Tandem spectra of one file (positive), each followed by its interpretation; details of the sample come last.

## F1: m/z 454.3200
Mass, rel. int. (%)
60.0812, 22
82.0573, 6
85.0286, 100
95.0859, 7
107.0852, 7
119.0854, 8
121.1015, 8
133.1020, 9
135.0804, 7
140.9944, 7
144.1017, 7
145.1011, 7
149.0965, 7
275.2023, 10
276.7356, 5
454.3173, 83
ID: Small ions: 149.0965 C10H13O+, 145.1011 C11H13+, 135.0804 C9H11O+, 133.1020 C10H13+, 121.1015 C9H13+, 119.0854 C9H11+, 107.0852 C8H11+, 95.0859 C7H11+, 85.0286 C4H5O2+, 60.0812 C3H10N+. No confident formula. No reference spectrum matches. RT = 4.9 min

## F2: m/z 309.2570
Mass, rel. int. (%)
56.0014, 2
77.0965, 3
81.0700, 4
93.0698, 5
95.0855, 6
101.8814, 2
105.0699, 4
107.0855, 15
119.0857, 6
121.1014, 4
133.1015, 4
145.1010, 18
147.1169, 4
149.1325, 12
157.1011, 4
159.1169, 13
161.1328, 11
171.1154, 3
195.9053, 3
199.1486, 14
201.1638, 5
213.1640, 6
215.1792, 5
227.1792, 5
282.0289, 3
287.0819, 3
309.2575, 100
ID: Best ion formula, uncertain: C23H33+. Confidence 0.58. RT = 5.1 min.
Peak formulas, by exact mass: m/z 309.2575 C23H33+ (precursor) | m/z 227.1792 C17H23+ | m/z 215.1792 C16H23+ | m/z 213.1640 C16H21+ | m/z 201.1638 C15H21+ | m/z 199.1486 C15H19+ | m/z 161.1328 C12H17+ | m/z 159.1169 C12H15+ | m/z 157.1011 C12H13+ | m/z 149.1325 C11H17+ | m/z 147.1169 C11H15+ | m/z 145.1010 C11H13+ | m/z 133.1015 C10H13+ | m/z 121.1014 C9H13+ | m/z 119.0857 C9H11+ | m/z 107.0855 C8H11+ | m/z 105.0699 C8H9+ | m/z 95.0855 C7H11+ | m/z 93.0698 C7H9+ | m/z 81.0700 C6H9+

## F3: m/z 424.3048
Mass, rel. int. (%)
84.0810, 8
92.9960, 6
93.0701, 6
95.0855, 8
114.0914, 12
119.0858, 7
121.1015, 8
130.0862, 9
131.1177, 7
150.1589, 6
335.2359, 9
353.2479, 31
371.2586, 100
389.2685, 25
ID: Tentatively 3-Dehydrocholic acid, CC(CCC(=O)O)C1CCC2C3C(O)CC4CC(=O)CCC4(C)C3CC(O)C12C or a related isomer (C24H38O5, [M+NH4]+). Class: Steroids and steroid derivatives. Confidence 0.51. RT = 4.8 min.
Peak formulas, by exact mass: m/z 389.2685 C24H37O4+ | m/z 371.2586 C24H35O3+ | m/z 353.2479 C24H33O2+ | m/z 335.2359 C24H31O+ | m/z 121.1015 C9H13+ | m/z 119.0858 C9H11+ | m/z 95.0855 C7H11+ | m/z 93.0701 C7H9+
Candidates for C24H38O5 [M+NH4]+, with the chance of each: 33% 3-Dehydrocholic acid, CC(CCC(=O)O)C1CCC2C3C(O)CC4CC(=O)CCC4(C)C3CC(O)C12C | 5% 3alpha,9alpha-Dihydroxy-11-oxo-5beta-cholan-24-oic Acid, CC(CCC(=O)O)C1CCC2C3CCC4CC(O)CCC4(C)C3(O)C(=O)CC12C | 5% CC(CCC(=O)O)C1CCC2C3C(O)CC4CC(O)CCC4(C)C3C(=O)CC12C | 5% CC(CCC(=O)O)C1CCC2C3C(=O)C(O)C4CC(O)CCC4(C)C3CCC12C | 5% 3alpha,12beta-Dihydroxy-11-oxo-5beta-cholan-24-oic Acid, CC(CCC(=O)O)C1CCC2C3CCC4CC(O)CCC4(C)C3C(=O)C(O)C12C | 47% not listed

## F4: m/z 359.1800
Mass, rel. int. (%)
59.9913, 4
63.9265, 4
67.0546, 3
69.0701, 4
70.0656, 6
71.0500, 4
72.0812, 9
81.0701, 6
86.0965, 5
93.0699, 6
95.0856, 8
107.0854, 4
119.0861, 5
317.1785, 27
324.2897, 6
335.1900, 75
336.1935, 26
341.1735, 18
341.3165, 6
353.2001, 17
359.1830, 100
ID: Small ions: 119.0861 C9H11+, 95.0856 C7H11+, 93.0699 C7H9+, 86.0965 C5H12N+, 81.0701 C6H9+, 72.0812 C4H10N+, 71.0500 C4H7O+, 70.0656 C4H8N+. No confident formula. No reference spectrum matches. RT = 4.9 min

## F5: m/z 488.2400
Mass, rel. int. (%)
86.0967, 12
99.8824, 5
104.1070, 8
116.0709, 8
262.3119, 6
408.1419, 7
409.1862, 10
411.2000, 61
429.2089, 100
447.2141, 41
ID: Small ions: 116.0709 C5H10NO2+, 104.1070 C5H14NO+, 86.0967 C5H12N+. No confident formula. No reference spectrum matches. RT = 5.3 min

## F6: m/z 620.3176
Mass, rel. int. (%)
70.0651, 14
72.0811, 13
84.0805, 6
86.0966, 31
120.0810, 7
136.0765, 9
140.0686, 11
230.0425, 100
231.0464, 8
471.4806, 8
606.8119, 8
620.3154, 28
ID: Small ions: 136.0765 C8H10NO+, 120.0810 C8H10N+, 86.0966 C5H12N+, 84.0805 C5H10N+, 72.0811 C4H10N+, 70.0651 C4H8N+. No confident formula. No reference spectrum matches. RT = 5.1 min

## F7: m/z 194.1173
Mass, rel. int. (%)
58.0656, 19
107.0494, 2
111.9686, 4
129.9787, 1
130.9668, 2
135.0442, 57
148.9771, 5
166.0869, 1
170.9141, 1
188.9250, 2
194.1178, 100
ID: Tentatively (4-carboxyphenyl)methyl-trimethylazanium, C[N+](C)(C)Cc1ccc(C(=O)O)cc1 (C11H16NO2, [M]+). Confidence 0.57. RT = 5.2 min.
Peak formulas, by exact mass: m/z 194.1178 C11H16NO2+ (precursor) | m/z 135.0442 C8H7O2+ | m/z 58.0656 C3H8N+
Candidates for C11H16NO2 [M]+, with the chance of each: 57% (4-carboxyphenyl)methyl-trimethylazanium, C[N+](C)(C)Cc1ccc(C(=O)O)cc1 | 6% (3-carboxyphenyl)methyl-trimethylazanium, C[N+](C)(C)Cc1cccc(C(=O)O)c1 | 37% not listed

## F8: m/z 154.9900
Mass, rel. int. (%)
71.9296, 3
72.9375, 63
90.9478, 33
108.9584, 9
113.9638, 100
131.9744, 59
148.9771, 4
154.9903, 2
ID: Reads as inorganic or metal-containing ion. Confidence 0.80. RT = 5.2 min

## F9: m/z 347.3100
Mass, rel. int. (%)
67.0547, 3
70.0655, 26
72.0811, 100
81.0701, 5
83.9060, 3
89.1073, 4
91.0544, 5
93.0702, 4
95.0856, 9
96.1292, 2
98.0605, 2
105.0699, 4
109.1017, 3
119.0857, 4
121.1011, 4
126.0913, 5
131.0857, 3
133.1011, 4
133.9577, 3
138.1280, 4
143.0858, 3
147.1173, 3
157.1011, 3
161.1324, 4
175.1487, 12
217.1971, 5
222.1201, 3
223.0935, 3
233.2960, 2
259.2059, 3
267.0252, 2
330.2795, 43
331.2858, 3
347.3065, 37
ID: Small ions: 95.0856 C7H11+, 91.0544 C7H7+, 81.0701 C6H9+, 72.0811 C4H10N+, 70.0655 C4H8N+. No confident formula. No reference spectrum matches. RT = 4.9 min

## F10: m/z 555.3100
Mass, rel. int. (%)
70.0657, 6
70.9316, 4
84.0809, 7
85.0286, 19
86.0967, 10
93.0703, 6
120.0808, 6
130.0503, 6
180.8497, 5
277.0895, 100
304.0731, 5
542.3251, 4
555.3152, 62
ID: Small ions: 130.0503 C5H8NO3+, 120.0808 C8H10N+, 93.0703 C7H9+, 86.0967 C5H12N+, 85.0286 C4H5O2+, 84.0809 C5H10N+, 70.0657 C4H8N+. Formula candidates: C28H47N2O7S+, score 0.45. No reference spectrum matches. RT = 4.8 min

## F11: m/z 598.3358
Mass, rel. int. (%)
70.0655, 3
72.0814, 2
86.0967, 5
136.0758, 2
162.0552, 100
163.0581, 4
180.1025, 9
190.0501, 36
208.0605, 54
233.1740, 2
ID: Formula candidates: C27H53NO11P+, score 0.67; C34H48NO8+, score 0.17; C32H49NNaO8+, score 0.12. If right, neutral C27H52NO11P, [M+H]+. Assuming C27H53NO11P+: peaks explained: 208.0605 C10H10NO4+, 190.0501 C10H8NO3+, 180.1025 C10H14NO2+, 162.0552 C9H8NO2+, 86.0967 C5H12N+. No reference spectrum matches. RT = 5.1 min

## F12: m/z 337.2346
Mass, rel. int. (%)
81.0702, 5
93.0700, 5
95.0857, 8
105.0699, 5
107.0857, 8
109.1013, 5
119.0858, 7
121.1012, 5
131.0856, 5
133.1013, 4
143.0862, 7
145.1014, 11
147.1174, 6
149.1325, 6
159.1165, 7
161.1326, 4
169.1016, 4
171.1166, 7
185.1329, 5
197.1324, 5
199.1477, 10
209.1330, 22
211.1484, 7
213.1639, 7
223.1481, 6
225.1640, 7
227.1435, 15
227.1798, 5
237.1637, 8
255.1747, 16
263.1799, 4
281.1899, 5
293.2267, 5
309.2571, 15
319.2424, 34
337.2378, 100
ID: Small ions: 133.1013 C10H13+, 131.0856 C10H11+, 121.1012 C9H13+, 119.0858 C9H11+, 109.1013 C8H13+, 107.0857 C8H11+, 105.0699 C8H9+, 95.0857 C7H11+, 93.0700 C7H9+, 81.0702 C6H9+. No confident formula. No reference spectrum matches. RT = 5.3 min

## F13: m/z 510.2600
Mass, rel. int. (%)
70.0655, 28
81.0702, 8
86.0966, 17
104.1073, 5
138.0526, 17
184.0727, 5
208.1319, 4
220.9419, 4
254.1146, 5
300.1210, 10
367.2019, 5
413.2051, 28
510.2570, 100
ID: Ion C26H37N3NaO6+, likely [M+Na]+ of C26H37N3O6; structure open. Confidence 0.76. RT = 5.1 min.
Peak formulas, by exact mass: m/z 510.2570 C26H37N3NaO6+ (precursor) | m/z 413.2051 C21H30N2NaO5+ | m/z 300.1210 C15H19NNaO4+ | m/z 208.1319 C10H19NNaO2+ | m/z 138.0526 C5H9NNaO2+ | m/z 104.1073 C5H14NO+ | m/z 86.0966 C5H12N+ | m/z 81.0702 C6H9+ | m/z 70.0655 C4H8N+

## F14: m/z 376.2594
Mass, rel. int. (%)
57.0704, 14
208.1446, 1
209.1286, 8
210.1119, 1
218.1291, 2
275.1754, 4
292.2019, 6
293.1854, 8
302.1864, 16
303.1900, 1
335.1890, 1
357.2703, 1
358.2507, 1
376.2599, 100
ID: [M+H]+ of C21H33N3O3, probably CC(C)(C)C(=O)Nc1cc(NC(=O)C(C)(C)C)cc(NC(=O)C(C)(C)C)c1. Class: Benzene and substituted derivatives. Confidence 0.76. RT = 5.2 min.
Peak formulas, by exact mass: m/z 376.2599 C21H34N3O3+ (precursor) | m/z 358.2507 C21H32N3O2+ | m/z 302.1864 C17H24N3O2+ | m/z 293.1854 C16H25N2O3+ | m/z 292.2019 C16H26N3O2+ (piece *Nc1cc(NC(=O)C(C)(C)C)cc(NC(=O)C(C)(C)C)c1) | m/z 275.1754 C16H23N2O2+ (piece *c1cc(NC(=O)C(C)(C)C)cc(NC(=O)C(C)(C)C)c1) | m/z 218.1291 C12H16N3O+ | m/z 209.1286 C11H17N2O2+ | m/z 208.1446 C11H18N3O+ | m/z 57.0704 C4H9+ (piece *C(C)(C)C)
Candidates for C21H33N3O3 [M+H]+, with the chance of each: 76% CC(C)(C)C(=O)Nc1cc(NC(=O)C(C)(C)C)cc(NC(=O)C(C)(C)C)c1 | 24% not listed

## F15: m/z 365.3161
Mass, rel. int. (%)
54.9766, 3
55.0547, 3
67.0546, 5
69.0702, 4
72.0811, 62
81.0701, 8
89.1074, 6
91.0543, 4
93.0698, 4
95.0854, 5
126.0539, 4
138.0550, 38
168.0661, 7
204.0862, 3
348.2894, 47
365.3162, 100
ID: Best ion formula, uncertain: C22H41N2O2+. A better scan would help confirm this. Confidence 0.77. RT = 5.1 min.
Peak formulas, by exact mass: m/z 365.3162 C22H41N2O2+ (precursor) | m/z 348.2894 C22H38NO2+ | m/z 138.0550 C7H8NO2+ | m/z 95.0854 C7H11+ | m/z 93.0698 C7H9+ | m/z 91.0543 C7H7+ | m/z 89.1074 C4H13N2+ | m/z 81.0701 C6H9+ | m/z 72.0811 C4H10N+ | m/z 69.0702 C5H9+ | m/z 67.0546 C5H7+ | m/z 55.0547 C4H7+

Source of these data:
Organism or sample type: Mus musculus
Instrument: Q Exactive
Extract: methanol-water (1:1)
Method: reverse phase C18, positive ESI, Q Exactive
Material: caecum
Study: ABX 3D Mouse Plates 1-16
